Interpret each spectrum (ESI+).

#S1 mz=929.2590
**dominant, above 70% of base peak** 317.0639 [C16H13O7+]
**major, 30-70%** 145.0480 [C6H9O4+]
**minor, 10-30%** 127.0371 [C6H7O3+] 303.0865 767.2074 289.0909 [C12H17O8+] 271.0803 [C12H15O7+] 307.1036 177.0538 [C10H9O3+] 927.4213
Annotation: Composition C40H49O25+; not identified further. This scan alone may not settle the call. Eluted at 2.7 min.

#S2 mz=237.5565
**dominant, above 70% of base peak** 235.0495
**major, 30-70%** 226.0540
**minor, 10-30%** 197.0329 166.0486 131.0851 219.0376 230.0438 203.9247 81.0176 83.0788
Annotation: No annotation. Eluted at 5.6 min.

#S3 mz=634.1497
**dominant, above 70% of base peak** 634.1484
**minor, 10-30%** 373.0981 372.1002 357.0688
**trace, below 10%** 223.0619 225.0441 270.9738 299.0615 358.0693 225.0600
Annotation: Candidate ion formulas, none certain: C25H33NO16P+ (score 0.09, explains 100%). Eluted at 11.2 min.

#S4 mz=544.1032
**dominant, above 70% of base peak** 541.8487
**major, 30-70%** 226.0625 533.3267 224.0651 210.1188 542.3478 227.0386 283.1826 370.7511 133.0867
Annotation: Unknown. Eluted at 11.6 min.

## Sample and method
Source: Citrus sinensis
MS platform: maXis 4G
Material: leaf
Extract: ethanol (100%)
Project: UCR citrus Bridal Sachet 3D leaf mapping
